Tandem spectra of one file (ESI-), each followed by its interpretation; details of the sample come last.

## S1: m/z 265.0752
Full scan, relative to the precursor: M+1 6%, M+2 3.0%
major: 59.0139 [C2H3O2-]
moderate: 96.9605 [HO4S-] 111.3374
minor: 56.4137 58.2838 60.5465 64.4238 80.4577 103.1962 141.4042
Assignment: Likely formula C10H18O6S ([M-H]-, ion C10H17O6S-). A better scan would help confirm this. Retention time: 3.1 min. CE 77.

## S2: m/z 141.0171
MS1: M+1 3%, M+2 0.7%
major: 59.0140 [C2H3O2- (loss of C2H3NaO2)]
Assignment: Best ion formula, uncertain: C4H6NaO4-. This ion alone may not settle the call. Retention time: 3.1 min. CE 77.

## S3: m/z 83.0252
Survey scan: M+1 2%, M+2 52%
major: 41.0147 83.0253 [C3H3N2O- (precursor)]
moderate: 41.9987 [CNO- (loss of C2H3N)] 58.3330
Assignment: Likely formula C3H4N2O ([M-H]-, ion C3H3N2O-). Retention time: 3.1 min. CE 77.
Ranked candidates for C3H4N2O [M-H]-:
  N-cyanoacetamide, CC(=O)NC#N 0.35
  other 0.65

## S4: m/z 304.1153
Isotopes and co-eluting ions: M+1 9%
major: 61.9886 196.1228 [C10H16N2O2-•] 299.3730
Assignment: Best ion formula, uncertain: C11H18N3O7-. Retention time: 3.1 min. CE 77.

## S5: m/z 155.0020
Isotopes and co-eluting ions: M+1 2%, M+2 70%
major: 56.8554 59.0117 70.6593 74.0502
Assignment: Best ion formula, uncertain: C3H7O5S-. A better scan would help confirm this. Much of the strong signal is not assigned to this ion. Retention time: 3.1 min. CE 77.

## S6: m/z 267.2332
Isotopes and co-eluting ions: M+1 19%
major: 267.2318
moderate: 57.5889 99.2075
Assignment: Best ion formula, uncertain: C17H31O2-. A better scan would help confirm this. Retention time: 3.1 min. CE 77.

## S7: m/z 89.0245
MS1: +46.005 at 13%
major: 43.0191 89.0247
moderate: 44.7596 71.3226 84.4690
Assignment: Ion formula C3H5O3-; adduct and structure open. A better scan would help confirm this. Retention time: 3.1 min. CE 77.

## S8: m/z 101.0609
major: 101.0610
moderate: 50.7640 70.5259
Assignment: Ion formula C5H9O2-; adduct and structure open. A better scan would help confirm this. Retention time: 3.2 min. CE 77.

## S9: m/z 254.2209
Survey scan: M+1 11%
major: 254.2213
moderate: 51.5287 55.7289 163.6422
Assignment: Ion formula C16H29O2-; adduct and structure open. The selected precursor is its M+1 isotope peak. Retention time: 3.2 min. CE 77.

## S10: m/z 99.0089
major: 55.0188 [C3H3O- (loss of CO2)] 58.3774 99.0093 [C4H3O3- (precursor)]
Assignment: Likely formula C4H4O3 ([M-H]-, ion C4H3O3-). A better scan would help confirm this. Retention time: 3.1 min. CE 77.
Ranked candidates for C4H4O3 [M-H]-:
  Succinic anhydride, O=C1CCC(=O)O1 0.30
  other 0.70

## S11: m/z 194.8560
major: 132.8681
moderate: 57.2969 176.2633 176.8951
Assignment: Reads as inorganic or metal-containing ion. A better scan would help confirm this. Retention time: 3.1 min. CE 77.

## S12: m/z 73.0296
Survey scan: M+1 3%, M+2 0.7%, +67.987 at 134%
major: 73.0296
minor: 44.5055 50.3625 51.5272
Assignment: Ion formula C3H5O2-; adduct and structure open. A better scan would help confirm this. Retention time: 3.1 min. CE 77.

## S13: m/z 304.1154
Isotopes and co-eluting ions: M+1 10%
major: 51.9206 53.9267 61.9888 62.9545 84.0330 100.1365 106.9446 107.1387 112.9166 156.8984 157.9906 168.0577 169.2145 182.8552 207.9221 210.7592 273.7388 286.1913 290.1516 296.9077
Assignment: Best ion formula, uncertain: C11H18N3O7-. A better scan would help confirm this. Much of the strong signal is not assigned to this ion. Retention time: 3.1 min. CE 77.

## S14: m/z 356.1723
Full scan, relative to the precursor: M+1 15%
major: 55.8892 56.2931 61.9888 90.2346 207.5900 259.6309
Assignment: Best ion formula, uncertain: C17H26NO7-. A better scan would help confirm this. Much of the strong signal is not assigned to this ion. Retention time: 3.1 min. CE 77.

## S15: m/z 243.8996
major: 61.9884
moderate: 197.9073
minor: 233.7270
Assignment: Reads as inorganic or metal-containing ion. A better scan would help confirm this. Retention time: 3.1 min. CE 77.

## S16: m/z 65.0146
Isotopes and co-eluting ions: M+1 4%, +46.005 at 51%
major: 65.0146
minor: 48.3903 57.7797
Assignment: Best ion formula, uncertain: C3HN2-. A better scan would help confirm this. Retention time: 3.1 min. CE 77.

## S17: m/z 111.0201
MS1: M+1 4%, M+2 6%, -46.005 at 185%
major: 41.9986 [CNO- (loss of C3H3NO)] 111.0199 [C4H3N2O2- (precursor)]
moderate: 42.3502 80.0753
Assignment: Ion formula C4H3N2O2-; adduct and structure open. A better scan would help confirm this. Retention time: 3.2 min. CE 77.

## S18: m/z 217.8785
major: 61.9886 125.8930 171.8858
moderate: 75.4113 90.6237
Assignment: Reads as inorganic or metal-containing ion. Retention time: 3.2 min. CE 77.

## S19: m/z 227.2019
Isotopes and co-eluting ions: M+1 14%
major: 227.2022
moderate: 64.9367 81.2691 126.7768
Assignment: Ion formula C14H27O2-; adduct and structure open. A better scan would help confirm this. Retention time: 3.1 min. CE 77.

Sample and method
Organism: Escherichia coli
Mass spectrometer: Thermo Orbitrap Exploris 240
Run details: dose: 4x MIC; time: 0 h; material: bacterial cell pellet; strain: clinical isolate
Study: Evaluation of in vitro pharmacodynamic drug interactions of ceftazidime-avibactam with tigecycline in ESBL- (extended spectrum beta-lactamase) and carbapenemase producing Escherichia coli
